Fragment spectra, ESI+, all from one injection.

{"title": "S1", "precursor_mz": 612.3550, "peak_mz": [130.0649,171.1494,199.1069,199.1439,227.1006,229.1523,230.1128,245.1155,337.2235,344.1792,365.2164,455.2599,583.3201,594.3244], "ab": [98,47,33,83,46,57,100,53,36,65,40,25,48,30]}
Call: Small ions: 171.1494 C9H19N2O+, 130.0649 C9H8N+. Elutes at 5.2 min.

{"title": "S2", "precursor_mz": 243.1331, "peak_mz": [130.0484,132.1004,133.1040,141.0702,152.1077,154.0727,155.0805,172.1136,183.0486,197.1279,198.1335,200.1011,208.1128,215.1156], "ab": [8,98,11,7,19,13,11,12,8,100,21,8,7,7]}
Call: Ion formula C11H19N2O4+; adduct and structure open. A better scan would help confirm this. Elutes at 5.0 min.

{"title": "S3", "precursor_mz": 986.5347, "peak_mz": [229.1538,245.1261,263.1385,337.2224,360.1878,365.2165,366.2212,480.2799,481.2850,482.2889,609.3364,724.4026,725.4074,986.5365], "ab": [8,10,8,26,8,54,11,100,25,7,10,29,11,34], "assignment": ["C11H21N2O3+","C10H13N8+","C14H19N2O3+","","","","","","","","","","","C51H72N9O11+ precursor"]}
Call: Tentatively CCC(C)C(NC(=O)C1CCCN1C(=O)CNC(=O)C1CCCN1C(=O)C(Cc1ccccc1)NC(=O)C1CCCN1C(=O)C(Cc1ccc(O)cc1)NC(=O)C(N)C(C)C)C(=O)N1CCCC1C(=O)O or a related isomer (C51H71N9O11, [M+H]+). Class: Carboxylic acids and derivatives. Elutes at 5.2 min.
Chance of each structure for C51H71N9O11 [M+H]+: 0.53 CCC(C)C(NC(=O)C1CCCN1C(=O)CNC(=O)C1CCCN1C(=O)C(Cc1ccccc1)NC(=O)C1CCCN1C(=O)C(Cc1ccc(O)cc1)NC(=O)C(N)C(C)C)C(=O)N1CCCC1C(=O)O; 0.03 CC(C)CC(NC(=O)C1CCCN1C(=O)CNC(=O)C1CCCN1C(=O)C(Cc1ccccc1)NC(=O)C1CCCN1C(=O)C(Cc1ccc(O)cc1)NC(=O)C(N)C(C)C)C(=O)N1CCCC1C(=O)O (in silico); 0.44 not listed

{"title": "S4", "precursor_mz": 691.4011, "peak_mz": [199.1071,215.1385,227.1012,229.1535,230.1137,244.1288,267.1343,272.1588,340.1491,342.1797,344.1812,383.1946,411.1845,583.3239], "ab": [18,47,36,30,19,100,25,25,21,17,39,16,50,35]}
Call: Unassigned. Elutes at 5.5 min.

{"title": "S5", "precursor_mz": 806.4078, "peak_mz": [120.0797,217.1325,219.1474,229.1544,245.1125,246.1164,247.1427,316.1642,392.1826,489.2337,490.2385,560.2722,562.3000,806.4069], "ab": [8,18,7,29,100,13,11,8,10,28,8,9,7,7], "assignment": ["C8H10N+","C13H17N2O+","","C11H21N2O3+","","","C14H19N2O2+","C17H22N3O3+","","C24H33N4O7+","","","","C41H56N7O10+ precursor"]}
Call: Tentatively CC(NC(=O)C(NC(=O)C(N)Cc1ccccc1)C(C)C)C(=O)N1CCCC1C(=O)NC(Cc1ccccc1)C(=O)N1CCCC1C(=O)NC(CCC(=O)O)C(=O)O or a related isomer (C41H55N7O10, [M+H]+). Elutes at 4.8 min.
Chance of each structure for C41H55N7O10 [M+H]+: 0.59 CC(NC(=O)C(NC(=O)C(N)Cc1ccccc1)C(C)C)C(=O)N1CCCC1C(=O)NC(Cc1ccccc1)C(=O)N1CCCC1C(=O)NC(CCC(=O)O)C(=O)O; 0.41 not listed

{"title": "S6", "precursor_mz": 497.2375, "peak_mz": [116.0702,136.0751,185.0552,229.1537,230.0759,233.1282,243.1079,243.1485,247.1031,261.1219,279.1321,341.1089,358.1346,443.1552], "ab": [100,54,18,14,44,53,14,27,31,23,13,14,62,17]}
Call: Small ions: 116.0702 C5H10NO2+. Elutes at 5.2 min.

{"title": "S7", "precursor_mz": 592.2394, "peak_mz": [120.0805,130.0648,132.0810,166.0866,187.0849,188.0698,189.0741,205.0966,231.1111,270.1218,271.1263,298.1172,316.1283,317.1307], "ab": [10,32,11,13,12,100,17,52,11,73,12,12,80,18], "assignment": ["C8H10N+","C9H8N+","C9H10N+","C9H12NO2+","","C11H10NO2+","","C11H13N2O2+","","C15H16N3O2+","","C16H16N3O3+","C16H18N3O4+",""]}
Call: Tentative composition C30H34N5O8+. Elutes at 5.7 min.
Chance of each structure: 0.06 O=C(O)CCC(NC(=O)C(Cc1c[nH]c2ccccc12)NC(=O)C1CCC(=O)N1)C(=O)NC(Cc1ccccc1)C(=O)O as [M+H]+ (in silico); 0.04 NC(CCC(=O)O)C(=O)NC(Cc1c[nH]c2ccccc12)C(=O)NC(CCC(=O)O)C(=O)NC(Cc1ccccc1)C(=O)O as [M+H-H2O]+ (in silico); 0.90 not listed

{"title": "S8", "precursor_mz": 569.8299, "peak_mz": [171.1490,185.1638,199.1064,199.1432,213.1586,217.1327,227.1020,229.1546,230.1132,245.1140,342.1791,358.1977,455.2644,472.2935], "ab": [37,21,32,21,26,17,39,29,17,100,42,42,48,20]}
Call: Small ions: 171.1490 C9H19N2O+. Elutes at 5.2 min.

{"title": "S9", "precursor_mz": 227.1745, "peak_mz": [98.0969,112.1129,114.0909,154.1580,155.1611,182.1522,185.0701,199.1780,227.1744], "ab": [8,5,26,100,10,25,4,24,22], "assignment": ["C6H12N+","","C6H12NO+","C10H20N+","","","","","C12H23N2O2+ precursor"]}
Call: Tentative composition C12H23N2O2+. This spectrum alone may not be enough to confirm it. Elutes at 5.8 min.
Chance of each structure for C12H22N2O2 [M+H]+: 0.35 Cyclo(L-leucyl-leucyl), CC(C)CC1NC(=O)C(CC(C)C)NC1=O; 0.04 Cyclo-(Leu-Ile), CCC(C)C1N=C(O)C(CC(C)C)N=C1O; 0.03 cyclo(L-isoleucyl-isoleucyl), CCC(C)C1NC(=O)C(C(C)CC)NC1=O; 0.58 not listed

{"title": "S10", "precursor_mz": 627.3498, "peak_mz": [155.0810,183.1486,217.1328,229.1540,230.1568,245.1277,252.1332,286.1749,287.1783,337.2228,383.2285,384.2311,530.2971,627.3491], "ab": [23,5,25,100,12,20,6,42,6,7,96,20,9,12], "assignment": ["C7H11N2O2+","C10H19N2O+","C13H17N2O+","C11H21N2O3+","","C14H17N2O2+","C12H18N3O3+","C13H24N3O4+","","","C18H31N4O5+","","C27H40N5O6+","C32H47N6O7+ precursor"]}
Call: Likely Isoleucine, L-prolyl-phenylalanyl-prolylglycyl-prolyl-, CCC(C)C(NC(=O)C1CCCN1C(=O)CNC(=O)C1CCCN1C(=O)C(Cc1ccccc1)NC(=O)C1CCCN1)C(=O)O or a close isomer (C32H46N6O7, [M+H]+). Class: Polypeptides. Elutes at 4.7 min.
Chance of each structure for C32H46N6O7 [M+H]+: 0.71 Isoleucine, L-prolyl-phenylalanyl-prolylglycyl-prolyl-, CCC(C)C(NC(=O)C1CCCN1C(=O)CNC(=O)C1CCCN1C(=O)C(Cc1ccccc1)NC(=O)C1CCCN1)C(=O)O; 0.03 CC(C)CC(NC(=O)C1CCCN1C(=O)CNC(=O)C1CCCN1C(=O)C(Cc1ccccc1)NC(=O)C1CCCN1)C(=O)O (in silico); 0.26 not listed

{"title": "S11", "precursor_mz": 838.4459, "peak_mz": [183.1483,230.1124,245.1274,252.1330,337.2220,338.2259,365.2168,366.2193,577.2981,594.3240,595.3270,609.3396,610.3411,838.4459], "ab": [10,31,11,11,49,10,62,13,9,100,31,28,9,78], "assignment": ["C10H19N2O+","C9H16N3O4+","C14H17N2O2+","C12H18N3O3+","","","","","","","","","","C41H60N9O10+ precursor"]}
Call: Tentatively CCC(C)C(NC(=O)C1CCCN1C(=O)CNC(=O)C1CCCN1C(=O)C(Cc1ccccc1)NC(=O)C1CCCN1)C(=O)N1CCCC1C(=O)NC(CC(N)=O)C(=O)O or a related isomer (C41H59N9O10, [M+H]+). Class: Peptidomimetics. Elutes at 4.5 min.
Chance of each structure for C41H59N9O10 [M+H]+: 0.52 CCC(C)C(NC(=O)C1CCCN1C(=O)CNC(=O)C1CCCN1C(=O)C(Cc1ccccc1)NC(=O)C1CCCN1)C(=O)N1CCCC1C(=O)NC(CC(N)=O)C(=O)O; 0.05 CC(C)CC(NC(=O)C1CCCN1C(=O)CNC(=O)C1CCCN1C(=O)C(Cc1ccccc1)NC(=O)C1CCCN1)C(=O)N1CCCC1C(=O)NC(CC(N)=O)C(=O)O (in silico); 0.43 not listed

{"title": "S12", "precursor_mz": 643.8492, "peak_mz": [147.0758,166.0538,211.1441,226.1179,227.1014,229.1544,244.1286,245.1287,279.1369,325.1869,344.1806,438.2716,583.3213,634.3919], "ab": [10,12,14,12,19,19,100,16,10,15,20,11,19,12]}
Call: Small ions: 147.0758 C5H11N2O3+. Elutes at 5.0 min.

{"title": "S13", "precursor_mz": 227.1381, "peak_mz": [114.0550,114.0909,126.0535,136.1113,143.0815,153.1381,154.1228,170.0680,181.1323,182.1192,199.1432,200.1457,210.1126,227.1383], "ab": [22,26,3,26,8,10,7,19,4,5,28,4,6,100], "assignment": ["C5H8NO2+","C6H12NO+","","C9H14N+","C6H11N2O2+","C9H17N2+","C9H16NO+","C7H10N2O3+•","C10H17N2O+","","C10H19N2O2+","","C11H16NO3+","C11H19N2O3+ precursor"]}
Call: Tentatively cyclo(L-Leu-L-4-Hyp), CC(C)CC1NC(=O)C2CC(O)CN2C1=O or a related isomer (C11H18N2O3, [M+H]+). Class: Carboxylic acids and derivatives. Elutes at 4.5 min.
Chance of each structure for C11H18N2O3 [M+H]+: 0.14 cyclo(L-Leu-L-4-Hyp), CC(C)CC1NC(=O)C2CC(O)CN2C1=O; 0.06 CCC(C)C1NC(=O)C2CC(O)CN2C1=O; 0.80 not listed

{"title": "S14", "precursor_mz": 812.4507, "peak_mz": [183.1482,186.0865,211.1430,217.1173,257.1596,285.1543,294.1804,312.1906,313.1937,318.1648,528.3014,529.3046,596.3395,812.4507], "ab": [15,26,26,42,8,48,13,90,14,36,100,27,18,11], "assignment": ["C10H19N2O+","C7H12N3O3+","C11H19N2O2+","C9H17N2O4+","C11H21N4O3+","","C15H24N3O3+","","","","","","","C36H62N9O12+ precursor"]}
Call: Likely formula C36H61N9O12 ([M+H]+, ion C36H62N9O12+). Elutes at 4.1 min.

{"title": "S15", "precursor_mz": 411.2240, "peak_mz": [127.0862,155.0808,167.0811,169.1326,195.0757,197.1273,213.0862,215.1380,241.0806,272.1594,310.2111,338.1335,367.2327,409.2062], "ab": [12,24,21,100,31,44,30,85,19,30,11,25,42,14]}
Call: Losses from the precursor: CO2 to 367.2327. Elutes at 5.5 min.

{"title": "S16", "precursor_mz": 356.2165, "peak_mz": [98.0951,129.0654,132.1009,154.1583,155.1586,169.1325,197.1275,197.1637,198.1322,211.1789,239.1735,243.1694,244.1734], "ab": [4,21,8,46,6,5,100,16,10,15,7,36,5], "assignment": ["C6H12N+","C5H9N2O2+","C6H14NO2+","C10H20N+","","C9H17N2O+","C10H17N2O2+","C11H21N2O+","","C12H23N2O+","C13H23N2O2+","C12H23N2O3+",""]}
Call: Tentative composition C17H30N3O5+. Elutes at 5.6 min.

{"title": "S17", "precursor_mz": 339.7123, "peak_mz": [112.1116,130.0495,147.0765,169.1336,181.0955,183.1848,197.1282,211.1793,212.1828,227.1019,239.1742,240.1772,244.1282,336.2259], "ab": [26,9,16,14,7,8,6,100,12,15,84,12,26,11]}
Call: Small ions: 130.0495 C5H8NO3+, 112.1116 C7H14N+. Elutes at 5.0 min.

{"title": "S18", "precursor_mz": 680.3973, "peak_mz": [147.0757,169.1324,197.1273,227.1030,241.1525,244.1275,245.1296,338.2056,440.2483], "ab": [11,8,5,5,6,100,14,15,5], "assignment": ["C5H11N2O3+","C9H17N2O+","C10H17N2O2+","","","C10H18N3O4+","","C17H28N3O4+","C20H34N5O6+"]}
Call: Likely formula C32H53N7O9 ([M+H]+, ion C32H54N7O9+). Elutes at 5.7 min.

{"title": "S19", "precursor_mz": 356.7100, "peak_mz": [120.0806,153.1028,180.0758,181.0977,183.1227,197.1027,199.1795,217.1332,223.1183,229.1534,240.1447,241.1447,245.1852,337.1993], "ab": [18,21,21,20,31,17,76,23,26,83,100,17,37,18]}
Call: Small ions: 120.0806 C8H10N+. Elutes at 4.7 min.

{"title": "S20", "precursor_mz": 568.2967, "peak_mz": [155.0811,169.1339,170.1368,183.1470,197.1272,211.1426,212.1407,229.1539,230.1120,231.1674,241.0801,326.2050,328.2220,338.1349], "ab": [12,100,13,16,41,17,12,31,10,14,11,10,28,28], "assignment": ["C7H11N2O2+","C9H17N2O+","","","C10H17N2O2+","C11H19N2O2+","","C11H21N2O3+","C9H16N3O4+","","","C16H28N3O4+","C16H30N3O4+",""]}
Call: Likely formula C26H41N5O9 ([M+H]+, ion C26H42N5O9+). Class: Polypeptides. Elutes at 5.3 min.

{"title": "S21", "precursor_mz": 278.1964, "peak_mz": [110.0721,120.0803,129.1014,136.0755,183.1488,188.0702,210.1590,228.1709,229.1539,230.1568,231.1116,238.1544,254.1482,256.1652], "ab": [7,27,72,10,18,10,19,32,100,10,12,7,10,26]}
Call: No confident match or formula. Elutes at 4.2 min.

{"title": "S22", "precursor_mz": 798.3282, "peak_mz": [203.1017,230.1122,340.1490,362.1311,411.1853,412.1875,459.1835,460.1876,467.2490,711.2959,712.2986,780.3146,784.2821,798.3275], "ab": [8,7,3,2,5,3,16,3,2,6,2,5,4,100], "assignment": ["","","","","","","","","","","","C35H47N7NaO12+","","C35H49N7NaO13+ precursor"]}
Call: Tentative composition C35H49N7NaO13+. Elutes at 5.7 min.

{"title": "S23", "precursor_mz": 795.4241, "peak_mz": [203.1013,213.0860,225.1226,230.1129,231.1163,329.1805,340.1503,354.1652,355.1685,411.1855,439.2544,467.2489,468.2534,566.3173], "ab": [14,7,12,100,12,9,7,39,7,11,31,46,11,15], "assignment": ["C8H15N2O4+","C9H13N2O4+","C11H17N2O3+","","","","","","","","","","",""]}
Call: Likely formula C36H58N8O12 ([M+H]+, ion C36H59N8O12+). Elutes at 5.8 min.
Chance of each structure for C36H58N8O12 [M+H]+: 0.08 CCC(C)C(NC(=O)C(CCC(=O)O)NC(=O)C(CC(C)C)NC(=O)C1CCC(=O)N1)C(=O)NC(C(=O)N1CCCC1C(=O)NC(CC(N)=O)C(=O)O)C(C)C (in silico); 0.03 CCC(C)C(NC(=O)C1CCC(=O)N1)C(=O)NC(CCC(=O)O)C(=O)NC(C(=O)NC(C(=O)N1CCCC1C(=O)NC(CC(N)=O)C(=O)O)C(C)C)C(C)CC (in silico); 0.89 not listed

{"title": "S24", "precursor_mz": 689.4337, "peak_mz": [110.0707,183.1481,211.1429,223.1543,224.1571,229.1535,230.1567,251.1491,252.1514,439.2902,440.2930,461.2856,462.2876,689.4340], "ab": [10,8,10,37,5,100,13,48,7,22,5,16,4,25], "assignment": ["C5H8N3+","C10H19N2O+","C11H19N2O2+","","","C11H21N2O3+","","","","","","","","C34H57N8O7+ precursor"]}
Call: Tentatively CC(C)CC(NC(=O)C1CCCN1C(=O)C(CC(C)C)NC(=O)C1CCCN1C(=O)C(CC(C)C)NC(=O)C(N)Cc1cnc[nH]1)C(=O)O or a related isomer (C34H56N8O7, [M+H]+). Elutes at 4.7 min.
Chance of each structure for C34H56N8O7 [M+H]+: 0.31 CC(C)CC(NC(=O)C1CCCN1C(=O)C(CC(C)C)NC(=O)C1CCCN1C(=O)C(CC(C)C)NC(=O)C(N)Cc1cnc[nH]1)C(=O)O; 0.04 CC(C)CC(N)C(=O)NC(Cc1cnc[nH]1)C(=O)NC(CC(C)C)C(=O)N1CCCC1C(=O)NC(CC(C)C)C(=O)N1CCCC1C(=O)O; 0.65 not listed

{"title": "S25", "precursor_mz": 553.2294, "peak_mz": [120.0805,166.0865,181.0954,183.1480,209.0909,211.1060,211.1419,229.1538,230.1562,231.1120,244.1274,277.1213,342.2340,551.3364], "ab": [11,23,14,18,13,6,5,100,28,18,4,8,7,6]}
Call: Small ions: 166.0865 C9H12NO2+, 120.0805 C8H10N+. Elutes at 5.7 min.

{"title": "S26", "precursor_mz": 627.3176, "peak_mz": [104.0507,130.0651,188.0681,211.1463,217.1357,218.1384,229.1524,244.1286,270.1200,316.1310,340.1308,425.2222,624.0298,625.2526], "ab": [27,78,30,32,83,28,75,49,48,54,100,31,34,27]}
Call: Small ions: 130.0651 C9H8N+. Elutes at 5.6 min.

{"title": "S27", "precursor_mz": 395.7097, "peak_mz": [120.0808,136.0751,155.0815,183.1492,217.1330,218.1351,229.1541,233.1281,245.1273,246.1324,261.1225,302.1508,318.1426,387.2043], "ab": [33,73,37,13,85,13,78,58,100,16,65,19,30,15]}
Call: Small ions: 120.0808 C8H10N+. Elutes at 5.0 min.

{"title": "S28", "precursor_mz": 671.4121, "peak_mz": [183.1494,195.1118,199.1439,211.1441,217.1320,229.1532,244.1289,245.1267,279.1675,342.1819,360.1906,376.2217,473.2749,474.2777], "ab": [7,8,8,6,19,21,9,17,10,6,9,27,100,28], "assignment": ["C10H19N2O+","C10H15N2O2+","C10H19N2O2+","C11H19N2O2+","C13H17N2O+","C11H21N2O3+","C10H18N3O4+","C14H17N2O2+","","","C19H26N3O4+","C20H30N3O4+","C25H37N4O5+",""]}
Call: Tentatively CC(C)CC(NC(=O)C(Cc1ccccc1)NC(=O)C1CCCN1C(=O)C1CCCN1C(=O)C(NC(=O)C(N)C(C)C)C(C)C)C(=O)O or a related isomer (C35H54N6O7, [M+H]+). Class: Polypeptides. Elutes at 5.2 min.
Chance of each structure for C35H54N6O7 [M+H]+: 0.55 CC(C)CC(NC(=O)C(Cc1ccccc1)NC(=O)C1CCCN1C(=O)C1CCCN1C(=O)C(NC(=O)C(N)C(C)C)C(C)C)C(=O)O; 0.05 CCC(C)C(NC(=O)C(Cc1ccccc1)NC(=O)C1CCCN1C(=O)C1CCCN1C(=O)C(NC(=O)C(N)C(C)C)C(C)C)C(=O)O (in silico); 0.40 not listed

{"title": "S29", "precursor_mz": 843.4227, "peak_mz": [169.1325,215.1389,272.1579,338.1347,385.2437,409.2078,437.2020,438.2054,551.2908,603.3461,604.3485,744.3539,745.3575,843.4229], "ab": [2,3,1,1,1,1,2,2,1,5,2,5,2,100], "assignment": ["C9H17N2O+","","","","","","","","","","","","","C38H60N8NaO12+ precursor"]}
Call: Likely formula C38H60N8O12 ([M+Na]+, ion C38H60N8NaO12+). Another ion of the same compound would help confirm this. Elutes at 5.5 min.

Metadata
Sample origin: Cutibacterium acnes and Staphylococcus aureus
Instrument: maXis
This injection: setting: anaerobic culture; method: C18 reversed phase, ESI positive, maXis Q-TOF; medium: BHI liquid medium; strain: KPA171202 and JE2; material: culture supernatant XAD16 extract; treatment: coculture
Title: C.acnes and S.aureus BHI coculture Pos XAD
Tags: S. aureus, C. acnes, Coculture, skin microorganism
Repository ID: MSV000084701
